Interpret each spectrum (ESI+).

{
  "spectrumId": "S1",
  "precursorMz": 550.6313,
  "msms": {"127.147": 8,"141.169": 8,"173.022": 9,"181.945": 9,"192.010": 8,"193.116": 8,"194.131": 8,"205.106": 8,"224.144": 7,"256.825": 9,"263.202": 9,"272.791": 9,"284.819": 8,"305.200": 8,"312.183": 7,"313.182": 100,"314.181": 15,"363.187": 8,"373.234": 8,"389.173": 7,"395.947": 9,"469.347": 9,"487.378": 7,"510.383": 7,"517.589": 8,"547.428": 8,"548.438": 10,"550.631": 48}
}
Ion formula probably C38H80N+. A better scan would help confirm this. Some main peaks are unassigned, so the spectrum may be mixed. RT 662 s.

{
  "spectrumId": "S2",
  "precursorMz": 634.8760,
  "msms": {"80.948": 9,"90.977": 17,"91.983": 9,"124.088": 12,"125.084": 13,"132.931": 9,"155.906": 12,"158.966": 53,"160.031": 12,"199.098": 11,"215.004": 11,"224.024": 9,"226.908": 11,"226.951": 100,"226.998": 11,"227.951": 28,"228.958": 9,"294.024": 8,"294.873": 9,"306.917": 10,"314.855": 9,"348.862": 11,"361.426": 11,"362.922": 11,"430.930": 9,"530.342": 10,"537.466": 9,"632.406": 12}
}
Reads as inorganic or metal-containing ion. A better scan would help confirm this. Confidence 0.78. RT 794 s.

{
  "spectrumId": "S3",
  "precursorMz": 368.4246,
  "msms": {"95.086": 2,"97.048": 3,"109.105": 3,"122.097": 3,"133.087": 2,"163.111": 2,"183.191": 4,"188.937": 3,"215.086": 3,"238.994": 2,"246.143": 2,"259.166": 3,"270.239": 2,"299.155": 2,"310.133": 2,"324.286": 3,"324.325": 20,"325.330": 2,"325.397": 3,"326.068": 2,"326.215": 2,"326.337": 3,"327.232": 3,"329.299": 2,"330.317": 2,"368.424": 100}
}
Ion formula probably C25H54N+. A better scan would help confirm this. RT 779 s.

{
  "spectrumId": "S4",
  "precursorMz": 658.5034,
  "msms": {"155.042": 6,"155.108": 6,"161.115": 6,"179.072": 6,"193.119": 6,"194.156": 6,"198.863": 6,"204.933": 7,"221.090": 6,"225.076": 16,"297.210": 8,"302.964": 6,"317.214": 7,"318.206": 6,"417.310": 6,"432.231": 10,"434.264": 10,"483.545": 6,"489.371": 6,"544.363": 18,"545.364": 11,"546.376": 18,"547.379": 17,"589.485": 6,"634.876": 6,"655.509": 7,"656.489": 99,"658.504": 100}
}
Ranked ion formulas (unconfirmed): C40H68NO6+ 0.26. RT 693 s.

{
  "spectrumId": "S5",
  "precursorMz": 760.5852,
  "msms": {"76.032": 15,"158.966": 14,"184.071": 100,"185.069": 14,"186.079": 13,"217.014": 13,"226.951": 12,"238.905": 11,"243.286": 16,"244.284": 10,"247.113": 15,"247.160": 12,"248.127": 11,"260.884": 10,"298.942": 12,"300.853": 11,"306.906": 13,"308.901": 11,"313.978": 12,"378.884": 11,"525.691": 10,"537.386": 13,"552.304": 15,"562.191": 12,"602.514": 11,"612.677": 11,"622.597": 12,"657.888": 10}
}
Ion formula C42H83NO8P+; adduct and structure open. RT 798 s.

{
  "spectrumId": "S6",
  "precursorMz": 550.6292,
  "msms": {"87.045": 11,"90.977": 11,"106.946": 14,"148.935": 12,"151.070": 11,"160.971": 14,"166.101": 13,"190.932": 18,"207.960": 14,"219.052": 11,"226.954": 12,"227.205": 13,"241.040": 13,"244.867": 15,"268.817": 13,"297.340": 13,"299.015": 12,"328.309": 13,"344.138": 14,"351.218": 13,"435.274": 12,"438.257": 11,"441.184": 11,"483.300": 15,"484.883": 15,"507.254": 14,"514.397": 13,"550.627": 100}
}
Ion formula probably C38H80N+. A better scan would help confirm this. Some main peaks are unassigned, so the spectrum may be mixed. RT 705 s.

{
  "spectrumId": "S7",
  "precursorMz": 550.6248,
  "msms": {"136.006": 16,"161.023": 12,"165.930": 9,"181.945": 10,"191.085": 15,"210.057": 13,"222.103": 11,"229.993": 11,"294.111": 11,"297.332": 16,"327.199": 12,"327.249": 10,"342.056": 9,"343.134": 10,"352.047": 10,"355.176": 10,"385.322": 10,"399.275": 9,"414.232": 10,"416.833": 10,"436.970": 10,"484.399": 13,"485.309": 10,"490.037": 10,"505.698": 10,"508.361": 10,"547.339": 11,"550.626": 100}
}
Ion formula probably C38H80N+. A better scan would help confirm this. Some main peaks are unassigned, so the spectrum may be mixed. RT 676 s.

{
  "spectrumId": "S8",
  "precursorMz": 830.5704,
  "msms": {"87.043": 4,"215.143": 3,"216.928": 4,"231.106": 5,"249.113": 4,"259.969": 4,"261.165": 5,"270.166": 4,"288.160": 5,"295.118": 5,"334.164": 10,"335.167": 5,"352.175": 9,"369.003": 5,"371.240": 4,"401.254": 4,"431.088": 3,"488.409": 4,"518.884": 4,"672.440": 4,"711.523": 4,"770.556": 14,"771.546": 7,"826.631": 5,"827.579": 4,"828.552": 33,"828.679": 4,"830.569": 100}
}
Ion formula probably C46H82NNaO8P+. A better scan would help confirm this. RT 676 s.

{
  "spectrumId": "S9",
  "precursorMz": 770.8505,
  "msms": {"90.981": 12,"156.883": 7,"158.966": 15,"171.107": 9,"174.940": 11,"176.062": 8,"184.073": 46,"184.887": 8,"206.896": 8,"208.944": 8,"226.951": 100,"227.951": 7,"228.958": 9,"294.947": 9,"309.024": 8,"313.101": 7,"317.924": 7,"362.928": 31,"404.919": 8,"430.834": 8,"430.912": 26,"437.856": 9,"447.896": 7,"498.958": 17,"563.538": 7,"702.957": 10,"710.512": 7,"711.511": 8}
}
Likely salt cluster ion: C11H7O18F6Na10+. A better scan would help confirm this. Confidence 0.88. RT 794 s.

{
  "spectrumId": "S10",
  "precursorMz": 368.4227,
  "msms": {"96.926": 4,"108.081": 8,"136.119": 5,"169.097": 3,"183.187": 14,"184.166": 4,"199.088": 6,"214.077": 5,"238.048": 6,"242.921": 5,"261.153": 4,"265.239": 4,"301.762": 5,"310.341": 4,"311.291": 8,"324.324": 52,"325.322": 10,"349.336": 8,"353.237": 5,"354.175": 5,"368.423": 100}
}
Ion formula probably C25H54N+. A better scan would help confirm this. RT 685 s.

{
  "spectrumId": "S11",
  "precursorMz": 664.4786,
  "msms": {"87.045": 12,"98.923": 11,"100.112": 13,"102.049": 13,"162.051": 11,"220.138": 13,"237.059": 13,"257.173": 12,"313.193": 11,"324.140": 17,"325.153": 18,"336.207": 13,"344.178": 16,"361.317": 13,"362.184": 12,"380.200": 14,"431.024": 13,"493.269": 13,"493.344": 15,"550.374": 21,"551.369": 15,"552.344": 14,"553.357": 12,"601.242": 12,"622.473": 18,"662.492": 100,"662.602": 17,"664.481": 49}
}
Fragments with one fitting formula: 100.112 C6H14N+, 87.045 C4H7O2+. RT 657 s.

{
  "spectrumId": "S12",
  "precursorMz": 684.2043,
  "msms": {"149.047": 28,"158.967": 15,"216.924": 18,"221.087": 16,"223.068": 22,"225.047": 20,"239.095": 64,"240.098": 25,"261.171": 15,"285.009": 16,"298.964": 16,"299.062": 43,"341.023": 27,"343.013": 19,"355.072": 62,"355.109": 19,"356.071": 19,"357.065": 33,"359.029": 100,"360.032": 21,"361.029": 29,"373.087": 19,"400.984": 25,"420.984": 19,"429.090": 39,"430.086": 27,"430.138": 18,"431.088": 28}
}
Reads as siloxane background ion. A better scan would help confirm this. Confidence 0.93. RT 726 s.

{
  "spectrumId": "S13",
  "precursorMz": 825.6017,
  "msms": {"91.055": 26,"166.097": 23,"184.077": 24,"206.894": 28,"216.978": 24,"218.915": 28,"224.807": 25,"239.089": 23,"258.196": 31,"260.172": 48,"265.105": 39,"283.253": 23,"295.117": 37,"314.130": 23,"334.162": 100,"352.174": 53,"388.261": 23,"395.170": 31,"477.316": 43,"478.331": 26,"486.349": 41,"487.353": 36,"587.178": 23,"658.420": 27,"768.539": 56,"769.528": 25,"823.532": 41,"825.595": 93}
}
Fragments with one fitting formula: 166.097 C8H12N3O+, 91.055 C7H7+. RT 676 s.

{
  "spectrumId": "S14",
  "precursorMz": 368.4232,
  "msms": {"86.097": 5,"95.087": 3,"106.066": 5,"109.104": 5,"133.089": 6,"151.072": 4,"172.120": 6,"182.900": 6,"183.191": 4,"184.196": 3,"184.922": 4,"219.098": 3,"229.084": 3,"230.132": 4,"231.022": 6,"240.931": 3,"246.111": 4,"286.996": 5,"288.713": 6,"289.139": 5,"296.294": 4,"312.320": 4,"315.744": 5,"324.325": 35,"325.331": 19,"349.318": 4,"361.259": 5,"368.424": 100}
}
Ion formula probably C25H54N+. A better scan would help confirm this. RT 746 s.

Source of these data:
Organism or sample type: Mus musculus
Instrument: maXis
Sample metadata: health: healthy; method: extraction methanol-water (1:1); C18 positive ESI; genotype: germ free; extract: methanol-water (1:1); sex: female
Project: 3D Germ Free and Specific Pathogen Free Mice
Keywords: mouse
MassIVE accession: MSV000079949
